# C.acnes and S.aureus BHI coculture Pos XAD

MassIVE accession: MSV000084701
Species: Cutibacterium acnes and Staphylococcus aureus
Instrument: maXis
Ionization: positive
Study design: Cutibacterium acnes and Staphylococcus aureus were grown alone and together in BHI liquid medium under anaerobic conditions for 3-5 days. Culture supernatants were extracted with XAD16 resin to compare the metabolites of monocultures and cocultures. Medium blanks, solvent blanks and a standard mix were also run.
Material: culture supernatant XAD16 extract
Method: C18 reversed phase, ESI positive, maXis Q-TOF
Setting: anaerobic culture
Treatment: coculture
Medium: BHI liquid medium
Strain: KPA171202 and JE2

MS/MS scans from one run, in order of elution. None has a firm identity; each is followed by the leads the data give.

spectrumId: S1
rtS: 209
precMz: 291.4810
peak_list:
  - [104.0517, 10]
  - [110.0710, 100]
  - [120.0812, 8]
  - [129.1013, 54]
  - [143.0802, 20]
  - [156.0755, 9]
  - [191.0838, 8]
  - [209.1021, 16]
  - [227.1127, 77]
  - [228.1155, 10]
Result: No annotation.

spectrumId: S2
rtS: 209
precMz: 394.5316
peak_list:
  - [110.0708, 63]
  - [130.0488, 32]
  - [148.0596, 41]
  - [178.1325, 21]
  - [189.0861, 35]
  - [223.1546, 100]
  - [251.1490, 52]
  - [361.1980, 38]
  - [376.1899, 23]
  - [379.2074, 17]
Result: Fragments with one fitting formula: 130.0488 C5H8NO3+.

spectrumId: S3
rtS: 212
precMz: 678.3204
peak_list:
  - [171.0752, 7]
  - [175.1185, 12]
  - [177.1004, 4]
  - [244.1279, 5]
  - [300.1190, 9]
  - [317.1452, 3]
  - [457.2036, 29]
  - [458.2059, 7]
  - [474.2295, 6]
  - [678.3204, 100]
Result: Fragments with one fitting formula: 171.0752 C7H11N2O3+.

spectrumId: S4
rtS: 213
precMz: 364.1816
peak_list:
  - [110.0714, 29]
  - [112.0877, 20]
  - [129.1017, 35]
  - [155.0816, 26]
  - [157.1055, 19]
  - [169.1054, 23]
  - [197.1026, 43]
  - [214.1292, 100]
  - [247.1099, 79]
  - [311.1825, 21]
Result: Unassigned.

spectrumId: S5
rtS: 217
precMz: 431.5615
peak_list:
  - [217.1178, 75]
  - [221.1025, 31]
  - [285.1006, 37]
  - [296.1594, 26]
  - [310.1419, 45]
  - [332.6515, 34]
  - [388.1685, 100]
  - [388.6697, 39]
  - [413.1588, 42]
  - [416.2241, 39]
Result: Unassigned.

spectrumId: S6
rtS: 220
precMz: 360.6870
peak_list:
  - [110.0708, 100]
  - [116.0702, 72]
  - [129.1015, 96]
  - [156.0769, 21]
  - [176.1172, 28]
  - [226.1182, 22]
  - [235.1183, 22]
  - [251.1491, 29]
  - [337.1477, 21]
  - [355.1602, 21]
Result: Fragments with one fitting formula: 116.0702 C5H10NO2+.

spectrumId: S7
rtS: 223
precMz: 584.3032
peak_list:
  - [127.0859, 100, "C6H11N2O+"]
  - [147.0752, 25, "C5H11N2O3+"]
  - [155.0803, 86, "C7H11N2O2+"]
  - [171.0752, 45, "C7H11N2O3+"]
  - [325.1489, 37]
  - [410.2381, 36]
  - [430.2281, 39, "C18H32N5O7+"]
  - [438.2333, 46, "C20H32N5O6+"]
  - [527.2823, 27, "C23H39N6O8+ (C2H3NO lost)"]
  - [584.3036, 44, "C25H42N7O9+ precursor"]
Result: Likely formula C25H41N7O9 ([M+H]+, ion C25H42N7O9+). Estimated probability 0.80.

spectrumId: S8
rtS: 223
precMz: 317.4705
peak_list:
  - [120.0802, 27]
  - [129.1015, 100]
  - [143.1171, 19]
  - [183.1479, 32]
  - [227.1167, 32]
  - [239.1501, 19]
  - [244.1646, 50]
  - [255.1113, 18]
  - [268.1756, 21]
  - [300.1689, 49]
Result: No confident match or formula.

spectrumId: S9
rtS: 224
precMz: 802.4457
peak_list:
  - [244.1283, 100]
  - [245.1309, 12]
  - [261.1223, 8, "C14H17N2O3+"]
  - [299.2069, 11, "C14H27N4O3+"]
  - [407.1919, 7]
  - [504.2444, 32]
  - [505.2473, 9]
  - [559.3230, 20]
  - [560.3264, 6]
  - [802.4462, 62, "C38H60N9O10+ precursor"]
Result: [M+H]+ of C38H59N9O10; a weak lead is CC(NC(=O)C(N)CCCCN)C(=O)NC(C(=O)N1CCCC1C(=O)NC(Cc1ccc(O)cc1)C(=O)N1CCCC1C(=O)NC(CCC(N)=O)C(=O)O)C(C)C or something close to it. Likely class: Carboxylic acids and derivatives. Estimated probability 0.52.
Candidates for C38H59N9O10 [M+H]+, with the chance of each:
- CC(NC(=O)C(N)CCCCN)C(=O)NC(C(=O)N1CCCC1C(=O)NC(Cc1ccc(O)cc1)C(=O)N1CCCC1C(=O)NC(CCC(N)=O)C(=O)O)C(C)C, p=0.52
- CC(N)C(=O)NC(CCCCN)C(=O)NC(C(=O)N1CCCC1C(=O)NC(Cc1ccc(O)cc1)C(=O)N1CCCC1C(=O)NC(CCC(N)=O)C(=O)O)C(C)C (in silico), p=0.04
- none of these, p=0.44

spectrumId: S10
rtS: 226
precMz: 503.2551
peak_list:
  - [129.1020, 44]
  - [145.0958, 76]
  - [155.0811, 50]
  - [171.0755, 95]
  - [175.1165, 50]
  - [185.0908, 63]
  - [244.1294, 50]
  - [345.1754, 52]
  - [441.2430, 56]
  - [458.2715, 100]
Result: Fragments with one fitting formula: 171.0755 C7H11N2O3+, 145.0958 C6H13N2O2+.

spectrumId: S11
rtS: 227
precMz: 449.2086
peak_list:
  - [104.0521, 28, "C4H10NS+"]
  - [110.0708, 57, "C5H8N3+"]
  - [116.0700, 55, "C5H10NO2+"]
  - [129.1014, 25, "C6H13N2O+"]
  - [130.0857, 40, "C6H12NO2+"]
  - [141.0658, 27, "C6H9N2O2+"]
  - [175.1073, 59, "C7H15N2O3+"]
  - [185.0911, 100, "C8H13N2O3+"]
  - [203.1019, 45, "C8H15N2O4+"]
  - [247.1099, 31, "C10H19N2O3S+"]
Result: [M+H]+ of C18H32N4O7S; a weak lead is CSCCC(NC(=O)C(NC(=O)C(N)C(C)O)C(C)O)C(=O)N1CCCC1C(=O)O or something close to it. Estimated probability 0.62.
Candidates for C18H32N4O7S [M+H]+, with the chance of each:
- CSCCC(NC(=O)C(NC(=O)C(N)C(C)O)C(C)O)C(=O)N1CCCC1C(=O)O, p=0.62
- none of these, p=0.38

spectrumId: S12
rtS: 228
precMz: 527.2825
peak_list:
  - [127.0860, 6, "C6H11N2O+"]
  - [143.0807, 9, "C6H11N2O2+"]
  - [143.1169, 8, "C7H15N2O+"]
  - [155.0805, 14, "C7H11N2O2+"]
  - [171.0757, 18, "C7H11N2O3+"]
  - [187.1071, 100, "C8H15N2O3+"]
  - [188.1098, 9]
  - [244.1281, 33, "C10H18N3O4+"]
  - [357.1758, 57, "C15H25N4O6+"]
  - [358.1783, 10]
Result: Likely formula C23H38N6O8 ([M+H]+, ion C23H39N6O8+). Estimated probability 0.77.

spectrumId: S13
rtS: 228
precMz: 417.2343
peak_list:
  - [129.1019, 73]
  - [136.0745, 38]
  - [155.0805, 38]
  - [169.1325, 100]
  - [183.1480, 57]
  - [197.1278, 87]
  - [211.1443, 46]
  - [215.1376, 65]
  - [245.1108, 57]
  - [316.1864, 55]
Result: Unassigned.

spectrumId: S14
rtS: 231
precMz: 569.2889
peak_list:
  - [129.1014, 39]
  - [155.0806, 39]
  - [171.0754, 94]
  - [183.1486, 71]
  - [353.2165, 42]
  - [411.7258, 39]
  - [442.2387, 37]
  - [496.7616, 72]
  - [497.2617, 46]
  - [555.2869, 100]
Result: Fragments with one fitting formula: 171.0754 C7H11N2O3+.

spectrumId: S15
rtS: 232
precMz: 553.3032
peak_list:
  - [155.0813, 56, "C7H11N2O2+"]
  - [171.0759, 49, "C7H11N2O3+"]
  - [183.1491, 43, "C10H19N2O+"]
  - [217.1173, 57, "C9H17N2O4+"]
  - [244.1294, 33, "C10H18N3O4+"]
  - [301.1475, 36]
  - [314.1700, 100, "C14H24N3O5+"]
  - [496.7610, 40]
  - [533.3082, 33]
  - [553.3052, 43, "C30H41N4O6+ precursor"]
Result: Ion formula probably C30H41N4O6+. The call may need more than this one scan. Estimated probability 0.60.
Candidates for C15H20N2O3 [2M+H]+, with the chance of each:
- Cyclo(Tyr-Leu), CC(C)CC1NC(=O)C(Cc2ccc(O)cc2)NC1=O, p=0.30
- CCC(C)C1NC(=O)C(Cc2ccc(O)cc2)NC1=O, p=0.07
- none of these, p=0.63
